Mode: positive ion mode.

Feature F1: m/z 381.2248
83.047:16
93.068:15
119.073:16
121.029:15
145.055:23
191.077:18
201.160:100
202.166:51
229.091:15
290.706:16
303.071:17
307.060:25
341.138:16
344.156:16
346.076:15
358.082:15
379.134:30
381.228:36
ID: Mass differences fit C6H12O6 to 201.160. Retention 107 s.

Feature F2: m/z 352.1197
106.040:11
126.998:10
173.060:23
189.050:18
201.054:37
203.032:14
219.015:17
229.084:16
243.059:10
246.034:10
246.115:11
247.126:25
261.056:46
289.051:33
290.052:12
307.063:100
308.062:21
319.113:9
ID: Mass differences fit C2H7N to 307.063, C3H9NO2 to 261.056. Retention 157 s.

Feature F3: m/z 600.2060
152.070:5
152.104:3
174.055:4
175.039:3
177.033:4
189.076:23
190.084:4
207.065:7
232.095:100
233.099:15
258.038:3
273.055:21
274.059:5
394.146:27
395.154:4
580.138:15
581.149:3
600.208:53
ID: Tentative formulas, best first: C28H35NNaO12+ (91% of fragment height). Retention 156 s.

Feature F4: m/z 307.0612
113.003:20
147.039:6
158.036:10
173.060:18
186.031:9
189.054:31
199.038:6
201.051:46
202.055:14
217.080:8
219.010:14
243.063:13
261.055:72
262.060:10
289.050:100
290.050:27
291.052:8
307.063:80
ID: Likely formula C15H14O5S ([M+H]+, ion C15H15O5S+). Retention 157 s.
Fragment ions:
- m/z 307.063 C15H15O5S+ (precursor)
- m/z 289.050 C15H13O4S+ (H2O lost)
- m/z 261.055 C14H13O3S+ (CH2O2 lost)
- m/z 243.063 C14H11O4+ (CH4OS lost)
- m/z 219.010 C11H7O3S+ (C4H8O2 lost)
- m/z 199.038 C12H7O3+
- m/z 189.054 C11H9O3+
- m/z 173.060 C11H9O2+

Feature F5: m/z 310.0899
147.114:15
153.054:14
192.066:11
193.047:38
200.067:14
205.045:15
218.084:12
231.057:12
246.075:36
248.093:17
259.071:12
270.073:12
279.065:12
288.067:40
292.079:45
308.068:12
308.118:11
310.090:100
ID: Mass differences fit H2O to 292.079, CH2O2 + H2O to 246.075. Retention 120 s.

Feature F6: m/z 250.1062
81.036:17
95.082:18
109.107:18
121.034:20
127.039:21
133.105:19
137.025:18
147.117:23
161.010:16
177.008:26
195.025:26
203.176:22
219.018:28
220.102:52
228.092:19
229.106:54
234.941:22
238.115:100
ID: Low-mass fragments fit 147.117 C11H15+. Retention 143 s.

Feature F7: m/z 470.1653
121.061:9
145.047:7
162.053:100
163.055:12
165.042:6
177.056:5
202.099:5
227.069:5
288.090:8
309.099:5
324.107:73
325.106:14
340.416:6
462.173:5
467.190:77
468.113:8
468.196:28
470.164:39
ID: Ion formula probably C21H28NO11+. This ion alone may not settle the call. Retention 88 s.
Fragment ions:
- m/z 470.164 C21H28NO11+ (precursor)
- m/z 325.106 C19H17O5+
- m/z 324.107 C15H18NO7+
- m/z 288.090 C8H18NO10+
- m/z 227.069 C14H11O3+
- m/z 177.056 C10H9O3+

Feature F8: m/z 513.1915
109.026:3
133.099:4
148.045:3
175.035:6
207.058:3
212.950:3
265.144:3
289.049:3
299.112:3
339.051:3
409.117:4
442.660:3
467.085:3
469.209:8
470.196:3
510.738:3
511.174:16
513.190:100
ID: Ion formula probably C22H34NaO12+. This ion alone may not settle the call. Retention 160 s.

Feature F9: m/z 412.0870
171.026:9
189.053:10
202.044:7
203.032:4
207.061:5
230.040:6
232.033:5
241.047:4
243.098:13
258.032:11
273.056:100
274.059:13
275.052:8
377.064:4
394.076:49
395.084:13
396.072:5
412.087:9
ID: Tentative formulas, best first: C14H20N3NaO8P+ (94% of fragment height); C21H15N3NaO5+ (90% of fragment height). Top candidate: [M+Na]+ of C14H20N3O8P. If C14H20N3NaO8P+: fragments: 394.076 C14H18N3NaO7P+, 202.044 C4H9N3NaO5+. Mass differences fit H2O to 394.076. Retention 168 s.

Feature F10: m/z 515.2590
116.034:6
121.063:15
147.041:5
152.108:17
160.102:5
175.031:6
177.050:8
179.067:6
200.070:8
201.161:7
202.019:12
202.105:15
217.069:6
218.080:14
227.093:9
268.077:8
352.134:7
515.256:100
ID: Low-mass fragments fit 116.034 C4H6NO3+. Retention 85 s.

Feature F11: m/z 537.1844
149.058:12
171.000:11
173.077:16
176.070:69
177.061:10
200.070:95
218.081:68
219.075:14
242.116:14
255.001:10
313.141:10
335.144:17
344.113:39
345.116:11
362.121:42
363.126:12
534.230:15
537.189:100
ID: Tentative formulas, best first: C26H30N2NaO9+ (89% of fragment height); C32H29N2O4S+ (88% of fragment height). Retention 180 s.

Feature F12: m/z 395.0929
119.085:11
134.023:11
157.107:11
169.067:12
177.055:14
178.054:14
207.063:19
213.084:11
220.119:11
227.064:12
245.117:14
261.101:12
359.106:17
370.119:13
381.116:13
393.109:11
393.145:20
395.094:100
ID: Ion formula probably C16H20NaO10+. This ion alone may not settle the call. Retention 116 s.

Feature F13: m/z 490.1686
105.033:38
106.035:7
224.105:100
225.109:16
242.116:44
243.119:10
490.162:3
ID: Ion formula probably C24H28NO10+. Retention 177 s.
Fragment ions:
- m/z 242.116 C15H16NO2+
- m/z 224.105 C15H14NO+
- m/z 105.033 C7H5O+

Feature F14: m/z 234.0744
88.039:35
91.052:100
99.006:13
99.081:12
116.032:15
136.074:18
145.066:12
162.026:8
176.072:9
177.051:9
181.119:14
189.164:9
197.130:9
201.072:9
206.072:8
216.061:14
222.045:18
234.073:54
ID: Low-mass fragments fit 88.039 C3H6NO2+. Retention 104 s.

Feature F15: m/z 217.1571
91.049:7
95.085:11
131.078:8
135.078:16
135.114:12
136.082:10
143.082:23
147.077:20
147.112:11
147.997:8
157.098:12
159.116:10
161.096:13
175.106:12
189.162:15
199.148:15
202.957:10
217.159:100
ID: Ion formula probably C15H21O+. Retention 86 s.

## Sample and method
Organism or sample type: Citrus sinensis
Instrument: maXis 4G
Study design: Citrus trees in groves affected by huanglongbing (HLB, citrus greening) were sampled for leaves, roots and budwood, and extracted with ethanol for untargeted metabolomics. The design compares tissues and disease ratings across rootstocks, scions and groves.
Preparation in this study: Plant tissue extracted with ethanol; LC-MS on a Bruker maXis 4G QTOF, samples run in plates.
This injection: material: Leaf; strain: Parson Brown; hlb disease rating: 2; genotype: rootstock: Sour Orange; health: Unclassified
Dataset: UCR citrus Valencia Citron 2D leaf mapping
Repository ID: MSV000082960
